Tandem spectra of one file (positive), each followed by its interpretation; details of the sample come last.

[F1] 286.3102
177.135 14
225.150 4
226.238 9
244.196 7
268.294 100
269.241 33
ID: Tentative composition C18H40NO+. tR 2100 s.

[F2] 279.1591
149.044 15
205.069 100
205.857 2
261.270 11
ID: The ion is C16H23O4+. This scan alone may not settle the call. Some main peaks are unassigned, so the spectrum may be mixed. tR 2040 s.

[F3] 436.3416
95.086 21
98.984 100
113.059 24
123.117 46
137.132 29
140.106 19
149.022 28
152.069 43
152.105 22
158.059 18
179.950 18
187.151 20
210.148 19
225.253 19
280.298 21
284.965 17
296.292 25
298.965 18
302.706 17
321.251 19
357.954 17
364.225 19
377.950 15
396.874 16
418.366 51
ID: Tentative composition C26H46NO4+. tR 2091 s.

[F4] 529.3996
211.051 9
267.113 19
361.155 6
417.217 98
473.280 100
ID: The ion is C32H53N2O4+. Another ion of the same compound would help confirm this. Some main peaks are unassigned, so the spectrum may be mixed. tR 2055 s.

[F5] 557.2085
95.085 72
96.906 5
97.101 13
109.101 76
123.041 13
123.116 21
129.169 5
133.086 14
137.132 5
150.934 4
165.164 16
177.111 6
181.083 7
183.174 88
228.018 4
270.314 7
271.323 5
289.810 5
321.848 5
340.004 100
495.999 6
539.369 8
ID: Low-mass fragments fit 165.164 C12H21+, 123.116 C9H15+, 109.101 C8H13+, 97.101 C7H13+, 95.085 C7H11+. tR 2057 s.

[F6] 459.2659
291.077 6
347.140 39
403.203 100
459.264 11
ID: Tentative composition C27H40O4P+. Estimated probability 0.54. tR 2048 s.
Peak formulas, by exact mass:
  291.077 C15H16O4P+
  347.140 C19H24O4P+
  403.203 C23H32O4P+ (C4H8 lost)
  459.264 C27H40O4P+ precursor

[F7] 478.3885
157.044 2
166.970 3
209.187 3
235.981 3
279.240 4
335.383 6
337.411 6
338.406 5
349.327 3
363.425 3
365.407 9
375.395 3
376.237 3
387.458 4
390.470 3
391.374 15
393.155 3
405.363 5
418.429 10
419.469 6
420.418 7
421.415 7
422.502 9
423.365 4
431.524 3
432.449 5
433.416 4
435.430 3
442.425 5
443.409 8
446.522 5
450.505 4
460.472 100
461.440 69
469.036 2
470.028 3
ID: Tentative composition C29H52NO4+. This scan alone may not settle the call. tR 2082 s.

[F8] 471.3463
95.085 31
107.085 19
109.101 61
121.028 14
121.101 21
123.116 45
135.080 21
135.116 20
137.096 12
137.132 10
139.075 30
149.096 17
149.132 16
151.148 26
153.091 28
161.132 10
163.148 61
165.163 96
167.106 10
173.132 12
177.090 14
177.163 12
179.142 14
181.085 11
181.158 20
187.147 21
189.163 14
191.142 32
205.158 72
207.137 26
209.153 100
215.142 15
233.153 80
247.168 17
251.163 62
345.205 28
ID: Likely formula C30H46O4 ([M+H]+, ion C30H47O4+). Estimated probability 0.81. tR 2070 s.
Peak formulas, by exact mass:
  95.085 C7H11+
  107.085 C8H11+
  109.101 C8H13+
  121.028 C7H5O2+
  121.101 C9H13+
  123.116 C9H15+
  135.080 C9H11O+
  135.116 C10H15+
  137.096 C9H13O+
  137.132 C10H17+
  139.075 C8H11O2+
  149.096 C10H13O+
  149.132 C11H17+
  151.148 C11H19+
  153.091 C9H13O2+
  161.132 C12H17+
  163.148 C12H19+
  165.163 C12H21+
  167.106 C10H15O2+
  173.132 C13H17+
  177.090 C11H13O2+
  177.163 C13H21+
  179.142 C12H19O+
  181.085 C10H13O3+
  181.158 C12H21O+
  187.147 C14H19+
  189.163 C14H21+
  191.142 C13H19O+
  205.158 C14H21O+
  207.137 C13H19O2+
  209.153 C13H21O2+
  215.142 C15H19O+
  233.153 C15H21O2+
  247.168 C16H23O2+
  251.163 C15H23O3+
  345.205 C21H29O4+

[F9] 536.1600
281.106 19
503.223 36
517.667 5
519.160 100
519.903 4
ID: Likely siloxane background ion. This scan alone may not settle the call. Estimated probability 0.93. tR 2085 s.

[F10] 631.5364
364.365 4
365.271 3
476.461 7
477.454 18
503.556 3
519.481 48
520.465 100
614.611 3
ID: Tentative formulas, best first: C39H71N2O4+ 0.08. tR 2081 s.

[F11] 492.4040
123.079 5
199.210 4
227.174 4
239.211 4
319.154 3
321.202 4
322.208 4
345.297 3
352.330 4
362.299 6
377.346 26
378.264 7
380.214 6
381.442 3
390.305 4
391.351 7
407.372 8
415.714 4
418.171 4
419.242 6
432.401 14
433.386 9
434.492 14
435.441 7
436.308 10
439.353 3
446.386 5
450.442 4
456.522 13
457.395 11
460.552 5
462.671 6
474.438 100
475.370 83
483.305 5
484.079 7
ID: Tentative composition C30H54NO4+. This scan alone may not settle the call. tR 2102 s.

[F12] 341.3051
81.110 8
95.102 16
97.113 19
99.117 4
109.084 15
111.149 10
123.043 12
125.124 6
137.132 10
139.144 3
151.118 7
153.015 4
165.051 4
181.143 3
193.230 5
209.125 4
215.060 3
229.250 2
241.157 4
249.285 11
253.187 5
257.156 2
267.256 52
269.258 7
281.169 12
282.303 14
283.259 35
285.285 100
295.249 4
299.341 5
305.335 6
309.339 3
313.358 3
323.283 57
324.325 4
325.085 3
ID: The ion is C21H41O3+. This scan alone may not settle the call. tR 2036 s.

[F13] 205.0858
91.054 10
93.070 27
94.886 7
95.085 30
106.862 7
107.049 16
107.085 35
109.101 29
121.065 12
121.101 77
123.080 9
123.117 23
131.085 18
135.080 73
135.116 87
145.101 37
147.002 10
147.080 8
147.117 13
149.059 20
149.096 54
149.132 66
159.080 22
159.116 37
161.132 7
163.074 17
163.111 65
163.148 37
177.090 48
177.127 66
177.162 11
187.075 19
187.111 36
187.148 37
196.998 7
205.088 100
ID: The ion is C12H13O3+. tR 2043 s.

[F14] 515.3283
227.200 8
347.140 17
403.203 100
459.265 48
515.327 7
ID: Likely formula C31H47O4P ([M+H]+, ion C31H48O4P+). Estimated probability 0.85. tR 2040 s.
Peak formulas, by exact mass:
  347.140 C19H24O4P+
  403.203 C23H32O4P+
  459.265 C27H40O4P+ (C4H8 lost)
  515.327 C31H48O4P+ precursor

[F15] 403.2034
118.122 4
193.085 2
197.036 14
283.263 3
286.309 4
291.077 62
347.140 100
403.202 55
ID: Tentative composition C23H32O4P+. Estimated probability 0.60. tR 2053 s.
Peak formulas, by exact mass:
  197.036 C9H10O3P+
  291.077 C15H16O4P+
  347.140 C19H24O4P+ (C4H8 lost)
  403.202 C23H32O4P+ precursor
Structure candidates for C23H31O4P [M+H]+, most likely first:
  Cc1cc2c(c(C(C)(C)C)c1)OP(=O)(O)Oc1c(cc(C)cc1C(C)(C)C)C2 0.16
  not listed 0.84

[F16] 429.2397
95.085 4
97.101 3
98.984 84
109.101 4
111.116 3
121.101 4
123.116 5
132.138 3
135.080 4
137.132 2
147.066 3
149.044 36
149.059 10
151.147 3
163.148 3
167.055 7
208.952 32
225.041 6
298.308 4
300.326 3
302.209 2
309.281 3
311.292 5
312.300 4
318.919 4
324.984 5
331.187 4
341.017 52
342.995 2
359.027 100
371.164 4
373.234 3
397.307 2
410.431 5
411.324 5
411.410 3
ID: Likely siloxane background ion. Estimated probability 0.95. tR 2094 s.

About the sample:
Source: Homo sapiens
Acquired on: LTQ Orbitrap Velos
Material: primary lung fibroblasts
Time: 12 h
Treatment: mock infection (control)
Method: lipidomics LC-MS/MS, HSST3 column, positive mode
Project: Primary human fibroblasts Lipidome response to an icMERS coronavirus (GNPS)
